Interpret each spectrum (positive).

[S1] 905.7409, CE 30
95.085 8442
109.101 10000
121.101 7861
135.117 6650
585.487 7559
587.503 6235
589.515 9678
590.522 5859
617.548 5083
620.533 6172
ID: Ion formula C58H98NO6+; adduct and structure open. Likely class: Glycerolipids. The selected precursor is its M+1 isotope peak. The spectrum may be mixed. Retention 20.2 min.

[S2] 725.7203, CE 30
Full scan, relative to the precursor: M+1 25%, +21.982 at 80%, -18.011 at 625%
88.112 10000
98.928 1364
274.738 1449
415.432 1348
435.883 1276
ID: Best ion formula, uncertain: C46H94NO4+. The selected precursor is its M+1 isotope peak. Retention 20.2 min.

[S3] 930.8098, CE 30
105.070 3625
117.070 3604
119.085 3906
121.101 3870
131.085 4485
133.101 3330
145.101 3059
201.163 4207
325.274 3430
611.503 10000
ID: Small ions: 145.101 C11H13+, 133.101 C10H13+, 131.085 C10H11+, 121.101 C9H13+, 119.085 C9H11+, 117.070 C9H9+, 105.070 C8H9+. The spectrum may be mixed. Retention 20.2 min.

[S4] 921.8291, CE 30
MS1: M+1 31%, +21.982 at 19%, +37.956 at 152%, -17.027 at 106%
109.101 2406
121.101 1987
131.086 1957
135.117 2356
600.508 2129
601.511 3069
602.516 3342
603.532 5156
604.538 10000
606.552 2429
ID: Small ions: 135.117 C10H15+, 131.086 C10H11+, 121.101 C9H13+, 109.101 C8H13+. Retention 20.2 min.

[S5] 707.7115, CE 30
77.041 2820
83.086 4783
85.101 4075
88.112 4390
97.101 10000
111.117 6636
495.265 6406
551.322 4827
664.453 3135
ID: Best ion formula, uncertain: C46H92NO3+. The selected precursor is its M+1 isotope peak. The spectrum may be mixed. Retention 20.2 min.

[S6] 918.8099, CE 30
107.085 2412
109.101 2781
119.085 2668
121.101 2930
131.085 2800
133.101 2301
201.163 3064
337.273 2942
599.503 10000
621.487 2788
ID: Small ions: 133.101 C10H13+, 131.085 C10H11+, 121.101 C9H13+, 119.085 C9H11+, 109.101 C8H13+, 107.085 C8H11+. The spectrum may be mixed. Retention 20.2 min.

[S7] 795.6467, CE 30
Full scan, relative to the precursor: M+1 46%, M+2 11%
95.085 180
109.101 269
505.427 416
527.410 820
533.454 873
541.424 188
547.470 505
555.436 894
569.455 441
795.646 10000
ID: Best ion formula, uncertain: C49H88NaO6+. Retention 20.2 min.
Assigned peaks: 95.085 C7H11+ | 109.101 C8H13+ | 541.424 C35H57O4+ | 555.436 C34H60NaO4+ | 569.455 C37H61O4+ | 795.646 precursor

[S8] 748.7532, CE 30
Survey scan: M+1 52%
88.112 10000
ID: Best ion formula, uncertain: C49H98NO3+. This scan alone may not settle the call. Retention 20.1 min.
Assigned peaks: 88.112 C5H14N+

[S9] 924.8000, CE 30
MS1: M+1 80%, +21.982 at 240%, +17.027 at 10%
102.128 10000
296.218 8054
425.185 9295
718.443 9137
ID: Best ion formula, uncertain: C59H106NO6+. Retention 20.2 min.

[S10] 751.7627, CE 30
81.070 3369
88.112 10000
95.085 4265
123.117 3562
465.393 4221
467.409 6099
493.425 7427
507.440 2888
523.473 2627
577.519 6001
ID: Small ions: 123.117 C9H15+, 95.085 C7H11+, 88.112 C5H14N+, 81.070 C6H9+. The spectrum may be mixed. Retention 20.2 min.

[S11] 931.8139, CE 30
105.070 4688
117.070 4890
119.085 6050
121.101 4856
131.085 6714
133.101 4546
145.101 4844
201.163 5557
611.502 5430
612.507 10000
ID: Small ions: 145.101 C11H13+, 133.101 C10H13+, 131.085 C10H11+, 121.101 C9H13+, 119.085 C9H11+, 117.070 C9H9+, 105.070 C8H9+. The spectrum may be mixed. Retention 20.2 min.

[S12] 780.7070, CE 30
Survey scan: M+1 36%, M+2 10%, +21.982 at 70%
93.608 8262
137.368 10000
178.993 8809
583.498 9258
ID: Best ion formula, uncertain: C48H94NO6+. This scan alone may not settle the call. Some main peaks are unassigned, so the spectrum may be mixed. Retention 20.2 min.

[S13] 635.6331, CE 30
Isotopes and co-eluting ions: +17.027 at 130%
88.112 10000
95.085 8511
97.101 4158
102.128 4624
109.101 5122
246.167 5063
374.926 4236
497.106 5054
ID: Best ion formula, uncertain: C42H83O3+. Another ion of the same compound would help confirm this. Some main peaks are unassigned, so the spectrum may be mixed. Retention 20.2 min.

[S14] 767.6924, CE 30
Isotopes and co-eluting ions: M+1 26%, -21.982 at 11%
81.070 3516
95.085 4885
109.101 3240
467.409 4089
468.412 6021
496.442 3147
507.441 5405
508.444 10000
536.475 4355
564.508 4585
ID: Ion formula C47H92NO6+; adduct and structure open. Likely class: Glycerolipids. The selected precursor is its M+1 isotope peak. Retention 20.2 min.

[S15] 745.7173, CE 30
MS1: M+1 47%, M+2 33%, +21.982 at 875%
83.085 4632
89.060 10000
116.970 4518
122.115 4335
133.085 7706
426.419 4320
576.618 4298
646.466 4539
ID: Best ion formula, uncertain: C48H93N2O3+. Another ion of the same compound would help confirm this. Retention 20.2 min.
Assigned peaks: 83.085 C6H11+

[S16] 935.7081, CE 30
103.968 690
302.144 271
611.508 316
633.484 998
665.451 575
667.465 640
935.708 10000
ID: Best ion formula, uncertain: C60H96NaO6+. The spectrum may be mixed. Retention 20.2 min.

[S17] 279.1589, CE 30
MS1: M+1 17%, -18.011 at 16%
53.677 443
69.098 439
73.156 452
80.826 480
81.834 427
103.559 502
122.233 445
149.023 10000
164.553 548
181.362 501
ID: Ion formula C16H23O4+; adduct and structure open. Likely class: Benzene and substituted derivatives. This scan alone may not settle the call. Retention 20.2 min.
Possible structures for C16H22O4 [M+H]+ (probability): 29% Dibutyl phthalate, CCCCOC(=O)c1ccccc1C(=O)OCCCC | 8% Diisobutyl phthalate, CC(C)COC(=O)c1ccccc1C(=O)OCC(C)C | 5% Octyl hydrogen phthalate, CCCCCCCCOC(=O)c1ccccc1C(=O)O | 58% not listed
Assigned peaks: 149.023 C8H5O3+

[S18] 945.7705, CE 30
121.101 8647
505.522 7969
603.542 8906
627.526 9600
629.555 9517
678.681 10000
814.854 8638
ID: Best ion formula, uncertain: C61H102NO6+. The selected precursor is its M+1 isotope peak. Retention 20.2 min.

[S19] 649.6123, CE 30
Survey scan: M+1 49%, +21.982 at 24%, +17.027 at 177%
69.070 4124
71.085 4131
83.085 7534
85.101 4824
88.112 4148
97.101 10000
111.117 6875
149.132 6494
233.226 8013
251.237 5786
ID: Best ion formula, uncertain: C42H81O4+. Retention 20.2 min.
Assigned peaks: 69.070 C5H9+ | 71.085 C5H11+ | 83.085 C6H11+ | 85.101 C6H13+ | 97.101 C7H13+ | 111.117 C8H15+ | 149.132 C11H17+ | 233.226 C17H29+ | 251.237 C17H31O+

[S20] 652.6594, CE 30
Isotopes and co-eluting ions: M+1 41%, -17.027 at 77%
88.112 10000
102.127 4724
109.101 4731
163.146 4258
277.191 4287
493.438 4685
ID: Best ion formula, uncertain: C42H86NO3+. This scan alone may not settle the call. Retention 20.2 min.
Assigned peaks: 109.101 C8H13+

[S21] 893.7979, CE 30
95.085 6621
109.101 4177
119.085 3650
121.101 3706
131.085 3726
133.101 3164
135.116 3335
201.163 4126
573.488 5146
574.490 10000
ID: Best ion formula, uncertain: C55H106NO7+. The selected precursor is its M+1 isotope peak. The spectrum may be mixed. Retention 20.2 min.

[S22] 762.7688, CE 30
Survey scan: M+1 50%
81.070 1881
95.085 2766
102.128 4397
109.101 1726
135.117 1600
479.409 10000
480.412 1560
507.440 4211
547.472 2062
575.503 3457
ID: Best ion formula, uncertain: C50H100NO3+. This scan alone may not settle the call. Some main peaks are unassigned, so the spectrum may be mixed. Retention 20.2 min.

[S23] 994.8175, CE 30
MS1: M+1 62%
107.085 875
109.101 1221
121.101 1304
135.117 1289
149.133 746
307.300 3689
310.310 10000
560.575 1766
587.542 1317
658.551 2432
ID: Likely formula C59H112NO8P ([M+H]+, ion C59H113NO8P+). Likely class: Glycerophospholipids. Retention 20.2 min.
Possible structures for C59H112NO8P [M+H]+ (probability): 30% CCCCCC=CCC=CCCCCCCCC(=O)OC(COCCCCCCCCCCC=CCCCCCC)COP(=O)(O)OCCNC(=O)CCCCCCCCCCCCCCCCC | 70% not listed
Assigned peaks: 107.085 C8H11+ | 109.101 C8H13+ | 121.101 C9H13+ | 135.117 C10H15+ | 149.133 C11H17+ | 307.300 C21H39O+ | 310.310 C20H40NO+ | 560.575 C38H74NO+ | 658.551 C38H77NO5P+

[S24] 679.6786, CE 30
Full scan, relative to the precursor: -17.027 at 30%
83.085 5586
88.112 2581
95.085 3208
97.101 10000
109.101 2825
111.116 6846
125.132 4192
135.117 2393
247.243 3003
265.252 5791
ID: Ion formula C44H88NO3+; adduct and structure open. The selected precursor is its M+1 isotope peak. Retention 20.2 min.

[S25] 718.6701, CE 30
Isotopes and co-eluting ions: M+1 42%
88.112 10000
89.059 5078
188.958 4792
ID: Ion formula C46H88NO4+; adduct and structure open. This scan alone may not settle the call. Retention 20.2 min.

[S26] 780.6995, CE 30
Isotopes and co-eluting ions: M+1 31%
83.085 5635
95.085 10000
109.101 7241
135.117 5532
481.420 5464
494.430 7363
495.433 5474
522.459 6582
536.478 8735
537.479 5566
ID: Best ion formula, uncertain: C48H92NO6+. The selected precursor is its M+2 isotope peak. Retention 20.2 min.

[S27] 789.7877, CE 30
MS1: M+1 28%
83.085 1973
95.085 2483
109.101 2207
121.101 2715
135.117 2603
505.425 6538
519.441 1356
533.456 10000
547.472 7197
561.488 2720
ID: Small ions: 135.117 C10H15+, 121.101 C9H13+, 109.101 C8H13+, 95.085 C7H11+, 83.085 C6H11+. Retention 20.2 min.

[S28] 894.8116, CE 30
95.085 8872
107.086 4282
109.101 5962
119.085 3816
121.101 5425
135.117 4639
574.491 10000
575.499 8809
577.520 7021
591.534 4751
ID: Best ion formula, uncertain: C55H108NO7+. The spectrum may be mixed. Retention 20.2 min.
Assigned peaks: 95.085 C7H11+ | 107.086 C8H11+ | 109.101 C8H13+ | 119.085 C9H11+ | 121.101 C9H13+ | 135.117 C10H15+ | 591.534 C38H71O4+

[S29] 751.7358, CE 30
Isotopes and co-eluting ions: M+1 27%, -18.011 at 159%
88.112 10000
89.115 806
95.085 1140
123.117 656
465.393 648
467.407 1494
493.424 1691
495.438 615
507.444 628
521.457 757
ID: Best ion formula, uncertain: C48H96NO4+. The selected precursor is its M+1 isotope peak. Retention 20.2 min.

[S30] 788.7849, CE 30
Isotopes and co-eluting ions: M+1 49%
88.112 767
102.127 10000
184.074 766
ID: Small ions: 102.127 C6H16N+, 88.112 C5H14N+. Retention 20.2 min.

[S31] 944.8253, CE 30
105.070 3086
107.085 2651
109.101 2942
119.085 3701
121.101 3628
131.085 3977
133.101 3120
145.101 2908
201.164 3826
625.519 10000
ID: Small ions: 145.101 C11H13+, 133.101 C10H13+, 131.085 C10H11+, 121.101 C9H13+, 119.085 C9H11+, 109.101 C8H13+, 107.085 C8H11+, 105.070 C8H9+. The spectrum may be mixed. Retention 20.2 min.

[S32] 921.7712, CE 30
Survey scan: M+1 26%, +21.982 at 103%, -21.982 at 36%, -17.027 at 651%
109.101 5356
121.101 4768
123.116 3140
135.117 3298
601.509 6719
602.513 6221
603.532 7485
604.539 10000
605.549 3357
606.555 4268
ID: Best ion formula, uncertain: C59H102NO6+. Likely class: Glycerolipids. The selected precursor is its M+1 isotope peak. Retention 20.2 min.

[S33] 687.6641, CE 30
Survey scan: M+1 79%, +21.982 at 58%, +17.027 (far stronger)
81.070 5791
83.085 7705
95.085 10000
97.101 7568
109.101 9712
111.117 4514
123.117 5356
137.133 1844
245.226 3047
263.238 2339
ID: Likely formula C46H86O3 ([M+H]+, ion C46H87O3+). Retention 20.2 min.
Assigned peaks: 81.070 C6H9+ | 83.085 C6H11+ | 95.085 C7H11+ | 97.101 C7H13+ | 109.101 C8H13+ | 111.117 C8H15+ | 123.117 C9H15+ | 137.133 C10H17+ | 245.226 C18H29+

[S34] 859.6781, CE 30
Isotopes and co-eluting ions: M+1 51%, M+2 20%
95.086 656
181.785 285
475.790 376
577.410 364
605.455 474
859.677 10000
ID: Best ion formula, uncertain: C54H92NaO6+. Retention 20.2 min.
Assigned peaks: 95.086 C7H11+ | 605.455 C40H61O4+ | 859.677 precursor

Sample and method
Mass spectrometer: Thermo Orbitrap ID-X Tribrid
Run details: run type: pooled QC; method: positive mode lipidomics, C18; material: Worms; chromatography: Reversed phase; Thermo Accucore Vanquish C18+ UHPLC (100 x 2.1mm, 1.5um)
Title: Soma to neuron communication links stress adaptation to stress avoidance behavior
